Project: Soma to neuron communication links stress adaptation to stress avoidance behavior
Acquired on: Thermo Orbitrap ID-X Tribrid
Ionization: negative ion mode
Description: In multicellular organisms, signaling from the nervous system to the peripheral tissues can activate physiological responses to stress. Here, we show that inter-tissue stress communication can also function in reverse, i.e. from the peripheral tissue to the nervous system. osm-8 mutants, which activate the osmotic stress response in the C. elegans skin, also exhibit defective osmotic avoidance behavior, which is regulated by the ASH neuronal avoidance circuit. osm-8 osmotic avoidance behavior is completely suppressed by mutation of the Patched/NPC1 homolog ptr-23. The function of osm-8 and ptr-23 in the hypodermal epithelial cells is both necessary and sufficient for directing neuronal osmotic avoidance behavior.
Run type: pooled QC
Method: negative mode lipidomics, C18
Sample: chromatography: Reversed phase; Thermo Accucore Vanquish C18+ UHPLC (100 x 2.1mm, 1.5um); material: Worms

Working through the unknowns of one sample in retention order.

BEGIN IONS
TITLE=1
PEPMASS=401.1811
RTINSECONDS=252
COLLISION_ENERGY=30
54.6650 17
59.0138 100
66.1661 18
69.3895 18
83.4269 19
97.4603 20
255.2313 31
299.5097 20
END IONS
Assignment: Tentative composition C19H29O9-. A better scan would help confirm this. Much of the strong signal is not assigned to this ion. The spectrum may be mixed.

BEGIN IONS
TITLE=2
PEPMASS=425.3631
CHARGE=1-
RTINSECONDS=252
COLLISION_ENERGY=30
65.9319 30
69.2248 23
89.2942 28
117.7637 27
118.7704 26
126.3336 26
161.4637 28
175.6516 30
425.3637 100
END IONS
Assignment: Tentative composition C26H49O4-. A better scan would help confirm this. Much of the strong signal is not assigned to this ion. The spectrum may be mixed.

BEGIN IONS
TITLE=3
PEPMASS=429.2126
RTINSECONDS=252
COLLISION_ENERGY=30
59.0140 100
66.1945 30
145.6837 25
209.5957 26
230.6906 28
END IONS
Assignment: Tentative composition C21H33O9-. A better scan would help confirm this. Much of the strong signal is not assigned to this ion. The spectrum may be mixed.

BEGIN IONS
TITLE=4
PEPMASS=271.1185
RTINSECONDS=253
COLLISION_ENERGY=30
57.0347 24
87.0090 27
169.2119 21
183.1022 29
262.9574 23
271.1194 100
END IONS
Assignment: Tentative composition C13H19O6-.
Annotated peaks: 57.0347 = C3H5O- | 87.0090 = C3H3O3- | 183.1022 = C10H15O3- (loss of C3H4O3) | 271.1194 = C13H19O6- precursor

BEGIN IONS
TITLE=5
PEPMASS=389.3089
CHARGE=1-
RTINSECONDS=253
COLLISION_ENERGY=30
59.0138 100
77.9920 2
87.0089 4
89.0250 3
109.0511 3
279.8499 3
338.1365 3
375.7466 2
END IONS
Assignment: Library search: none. Candidate ion formulas, none certain: C22H45O3S- (56% of fragment height). The spectrum may be mixed.

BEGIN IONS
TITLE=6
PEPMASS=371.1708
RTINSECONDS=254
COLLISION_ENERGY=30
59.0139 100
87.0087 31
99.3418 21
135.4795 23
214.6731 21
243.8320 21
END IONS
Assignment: Tentative composition C18H27O8-. The spectrum may be mixed.
Annotated peaks: 59.0139 = C2H3O2- | 87.0087 = C3H3O3-

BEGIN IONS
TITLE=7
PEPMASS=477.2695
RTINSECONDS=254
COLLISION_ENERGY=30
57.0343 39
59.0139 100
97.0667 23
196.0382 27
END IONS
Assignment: Tentative composition C23H41O10-. Another ion of the same compound would help confirm this. The spectrum may be mixed.
Annotated peaks: 57.0343 = C3H5O- | 59.0139 = C2H3O2- | 97.0667 = C6H9O- | 196.0382 = C9H8O5-•

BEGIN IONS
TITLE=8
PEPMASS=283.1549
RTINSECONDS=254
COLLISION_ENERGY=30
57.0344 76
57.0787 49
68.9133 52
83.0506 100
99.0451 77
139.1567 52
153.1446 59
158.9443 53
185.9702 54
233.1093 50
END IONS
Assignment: Tentative composition C15H23O5-. The spectrum may be mixed.
